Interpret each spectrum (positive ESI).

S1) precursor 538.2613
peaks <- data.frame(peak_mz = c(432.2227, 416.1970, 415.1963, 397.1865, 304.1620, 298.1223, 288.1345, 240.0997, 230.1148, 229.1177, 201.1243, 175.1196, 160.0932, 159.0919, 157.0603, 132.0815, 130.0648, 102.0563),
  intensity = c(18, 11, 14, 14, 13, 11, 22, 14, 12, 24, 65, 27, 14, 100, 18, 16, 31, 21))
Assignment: Small ions: 132.0815 C9H10N+, 102.0563 C4H8NO2+. RT 185 s.

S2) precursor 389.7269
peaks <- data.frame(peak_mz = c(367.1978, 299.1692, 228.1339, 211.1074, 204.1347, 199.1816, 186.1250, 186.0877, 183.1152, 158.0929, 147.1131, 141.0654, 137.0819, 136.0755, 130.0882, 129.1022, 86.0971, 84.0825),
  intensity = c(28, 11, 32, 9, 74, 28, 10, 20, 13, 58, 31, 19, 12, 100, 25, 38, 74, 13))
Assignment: Small ions: 147.1131 C6H15N2O2+, 130.0882 C6H12NO2+, 86.0971 C5H12N+, 84.0825 C5H10N+. Often a marker: 86.0971 (leucine or isoleucine immonium); isomers are possible. RT 188 s.

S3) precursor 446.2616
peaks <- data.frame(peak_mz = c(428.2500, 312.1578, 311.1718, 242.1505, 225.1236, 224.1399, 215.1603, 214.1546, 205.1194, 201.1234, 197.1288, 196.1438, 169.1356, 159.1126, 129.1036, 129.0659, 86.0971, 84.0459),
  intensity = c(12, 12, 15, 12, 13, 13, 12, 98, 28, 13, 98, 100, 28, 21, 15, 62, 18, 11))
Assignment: Ion formula probably C19H36N5O7+. RT 190 s.
Peak assignments: 428.2500 C19H34N5O6+ (H2O lost) | 312.1578 C14H22N3O5+ | 311.1718 C14H23N4O4+ | 242.1505 C11H20N3O3+ | 225.1236 C11H17N2O3+ | 224.1399 C11H18N3O2+ | 214.1546 C10H20N3O2+ | 205.1194 C8H17N2O4+ | 197.1288 C10H17N2O2+ | 169.1356 C9H17N2O+ | 129.1036 C6H13N2O+ | 129.0659 C5H9N2O2+ | 86.0971 C5H12N+ | 84.0459 C4H6NO+

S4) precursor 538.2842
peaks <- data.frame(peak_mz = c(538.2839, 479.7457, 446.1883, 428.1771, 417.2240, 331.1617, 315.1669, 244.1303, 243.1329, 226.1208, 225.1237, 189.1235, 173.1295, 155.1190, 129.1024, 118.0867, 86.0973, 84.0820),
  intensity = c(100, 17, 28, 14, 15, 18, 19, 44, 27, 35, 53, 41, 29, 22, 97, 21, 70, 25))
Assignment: Ion formula probably C23H41N5NaO8+. Another ion of the same compound would help confirm this. RT 191 s.
Peak assignments: 538.2839 C23H41N5NaO8+ precursor | 189.1235 C8H17N2O3+ | 173.1295 C8H17N2O2+ | 155.1190 C8H15N2O+ | 129.1024 C6H13N2O+ | 118.0867 C5H12NO2+ | 86.0973 C5H12N+ | 84.0820 C5H10N+

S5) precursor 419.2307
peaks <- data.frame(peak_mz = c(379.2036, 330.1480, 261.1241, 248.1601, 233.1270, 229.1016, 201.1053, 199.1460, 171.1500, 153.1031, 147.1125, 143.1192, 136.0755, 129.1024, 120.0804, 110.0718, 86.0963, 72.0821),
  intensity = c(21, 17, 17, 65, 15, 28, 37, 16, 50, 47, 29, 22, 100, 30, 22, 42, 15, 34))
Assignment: Ion formula probably C21H31N4O5+. This scan alone may not settle the call. RT 195 s.
Peak assignments: 330.1480 C17H20N3O4+ (C4H11NO lost) | 261.1241 C14H17N2O3+ | 248.1601 C10H22N3O4+ | 233.1270 C8H17N4O4+ | 229.1016 C18H13+ | 199.1460 C10H19N2O2+ | 171.1500 C9H19N2O+ | 153.1031 C8H13N2O+ | 147.1125 C6H15N2O2+ | 143.1192 C7H15N2O+ | 129.1024 C6H13N2O+ | 120.0804 C8H10N+ | 110.0718 C5H8N3+ | 86.0963 C5H12N+ | 72.0821 C4H10N+
Ranked candidates for C21H30N4O5 [M+H]+: CC(C)C(NC(=O)C1CCCN1C(=O)C(N)Cc1ccccc1)C(=O)NCC(=O)O (in silico) 0.14 | none of these 0.86

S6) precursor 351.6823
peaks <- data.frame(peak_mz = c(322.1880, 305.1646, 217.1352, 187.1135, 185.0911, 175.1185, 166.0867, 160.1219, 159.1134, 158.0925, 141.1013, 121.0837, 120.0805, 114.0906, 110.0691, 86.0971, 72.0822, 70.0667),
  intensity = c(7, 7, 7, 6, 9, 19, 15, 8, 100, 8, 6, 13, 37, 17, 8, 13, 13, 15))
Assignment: Small ions: 86.0971 C5H12N+, 72.0822 C4H10N+, 70.0667 C4H8N+. RT 196 s.

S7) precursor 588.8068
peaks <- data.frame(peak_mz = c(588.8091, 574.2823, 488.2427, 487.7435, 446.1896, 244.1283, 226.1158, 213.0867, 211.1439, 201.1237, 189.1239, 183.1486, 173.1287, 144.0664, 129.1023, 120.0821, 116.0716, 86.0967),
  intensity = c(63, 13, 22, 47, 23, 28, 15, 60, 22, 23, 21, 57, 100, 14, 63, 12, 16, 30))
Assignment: Small ions: 144.0664 C6H10NO3+, 120.0821 C8H10N+, 116.0716 C5H10NO2+, 86.0967 C5H12N+. Often a marker: 86.0967 (leucine or isoleucine immonium); isomers are possible. RT 196 s.

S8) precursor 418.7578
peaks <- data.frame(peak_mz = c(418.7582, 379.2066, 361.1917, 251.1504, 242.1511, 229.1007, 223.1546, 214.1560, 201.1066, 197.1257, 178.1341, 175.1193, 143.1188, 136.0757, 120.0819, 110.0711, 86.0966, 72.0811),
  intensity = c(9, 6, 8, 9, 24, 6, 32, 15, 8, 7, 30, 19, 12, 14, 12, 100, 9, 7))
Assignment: Small ions: 120.0819 C8H10N+, 86.0966 C5H12N+, 72.0811 C4H10N+. RT 196 s.

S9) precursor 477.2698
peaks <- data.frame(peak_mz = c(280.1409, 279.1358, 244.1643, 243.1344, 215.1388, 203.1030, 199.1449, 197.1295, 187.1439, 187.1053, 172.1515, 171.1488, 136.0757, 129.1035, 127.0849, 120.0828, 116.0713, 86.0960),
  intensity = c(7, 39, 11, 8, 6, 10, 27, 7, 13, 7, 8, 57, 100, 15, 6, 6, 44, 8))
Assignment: Likely formula C24H36N4O6 ([M+H]+, ion C24H37N4O6+). RT 200 s.
Peak assignments: 279.1358 C14H19N2O4+ | 243.1344 C11H19N2O4+ | 215.1388 C10H19N2O3+ | 203.1030 C8H15N2O4+ | 199.1449 C10H19N2O2+ | 197.1295 C10H17N2O2+ | 187.1439 C9H19N2O2+ | 171.1488 C9H19N2O+ | 136.0757 C8H10NO+ | 129.1035 C6H13N2O+ | 120.0828 C8H10N+ | 116.0713 C5H10NO2+ | 86.0960 C5H12N+

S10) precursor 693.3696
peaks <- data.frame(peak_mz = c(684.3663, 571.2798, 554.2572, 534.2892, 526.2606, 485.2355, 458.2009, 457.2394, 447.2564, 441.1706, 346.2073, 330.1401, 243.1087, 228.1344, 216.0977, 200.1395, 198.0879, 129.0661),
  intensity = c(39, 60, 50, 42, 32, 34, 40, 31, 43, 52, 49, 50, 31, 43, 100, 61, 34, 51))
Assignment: Unknown. RT 203 s.

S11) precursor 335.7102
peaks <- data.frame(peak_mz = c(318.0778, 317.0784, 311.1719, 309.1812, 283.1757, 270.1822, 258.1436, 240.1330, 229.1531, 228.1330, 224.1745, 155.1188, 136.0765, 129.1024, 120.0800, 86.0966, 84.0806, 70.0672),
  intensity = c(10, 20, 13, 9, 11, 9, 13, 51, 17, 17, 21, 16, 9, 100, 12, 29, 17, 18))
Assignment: Small ions: 86.0966 C5H12N+, 84.0806 C5H10N+. Often a marker: 86.0966 (leucine or isoleucine immonium), 84.0806 (lysine or pipecolate immonium); isomers are possible. RT 208 s.

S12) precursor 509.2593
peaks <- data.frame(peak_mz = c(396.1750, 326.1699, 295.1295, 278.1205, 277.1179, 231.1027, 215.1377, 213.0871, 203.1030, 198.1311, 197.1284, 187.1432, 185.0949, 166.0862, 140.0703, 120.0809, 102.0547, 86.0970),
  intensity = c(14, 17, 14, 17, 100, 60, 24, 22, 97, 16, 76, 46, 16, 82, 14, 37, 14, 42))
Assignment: Likely formula C24H36N4O8 ([M+H]+, ion C24H37N4O8+). This scan alone may not settle the call. RT 209 s.
Peak assignments: 295.1295 C14H19N2O5+ | 231.1027 C14H15O3+ | 213.0871 C9H13N2O4+ | 203.1030 C8H15N2O4+ | 197.1284 C10H17N2O2+ | 120.0809 C8H10N+ | 102.0547 C4H8NO2+ | 86.0970 C5H12N+
Ranked candidates for C24H36N4O8 [M+H]+: CCC(C)C(N)C(=O)NC(C(=O)NC(Cc1ccccc1)C(=O)NC(CCC(=O)O)C(=O)O)C(C)O (in silico) 0.08 | CC(C)CC(N)C(=O)NC(C(=O)NC(Cc1ccccc1)C(=O)NC(CCC(=O)O)C(=O)O)C(C)O (in silico) 0.05 | none of these 0.87

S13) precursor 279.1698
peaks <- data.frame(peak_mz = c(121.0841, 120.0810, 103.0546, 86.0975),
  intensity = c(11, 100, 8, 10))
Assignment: Tentatively H-Phe-Leu-OH, CC(C)CC(NC(=O)C(N)Cc1ccccc1)C(=O)O or a related isomer (C15H22N2O3, [M+H]+). Class: Carboxylic acids and derivatives. RT 210 s.
Peak assignments: 120.0810 C8H10N+ | 103.0546 C8H7+ | 86.0975 C5H12N+

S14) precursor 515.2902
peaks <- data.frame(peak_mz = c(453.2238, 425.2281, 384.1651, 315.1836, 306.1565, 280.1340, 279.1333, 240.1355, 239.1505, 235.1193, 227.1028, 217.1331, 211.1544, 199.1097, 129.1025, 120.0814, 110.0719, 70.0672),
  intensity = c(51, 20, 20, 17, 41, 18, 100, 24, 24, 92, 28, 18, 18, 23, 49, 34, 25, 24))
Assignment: Small ions: 120.0814 C8H10N+. Often a marker: 120.0814 (phenylalanine immonium); isomers are possible. RT 226 s.

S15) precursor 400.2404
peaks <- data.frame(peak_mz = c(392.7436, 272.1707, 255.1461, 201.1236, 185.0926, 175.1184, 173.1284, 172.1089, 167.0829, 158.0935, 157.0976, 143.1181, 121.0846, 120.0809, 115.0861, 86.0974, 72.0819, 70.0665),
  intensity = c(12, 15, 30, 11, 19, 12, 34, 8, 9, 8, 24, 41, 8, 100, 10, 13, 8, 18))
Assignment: Small ions: 115.0861 C5H11N2O+, 86.0974 C5H12N+, 72.0819 C4H10N+, 70.0665 C4H8N+. Often a marker: 70.0665 (proline immonium); isomers are possible. RT 227 s.

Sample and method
Source given for the study: food metagenome
MS platform: maXis
Material: food and beverage
Method: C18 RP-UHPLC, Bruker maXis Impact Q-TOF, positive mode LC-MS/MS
Extract: ethanol
Study: Global Foodomics dataset 3500
Accession: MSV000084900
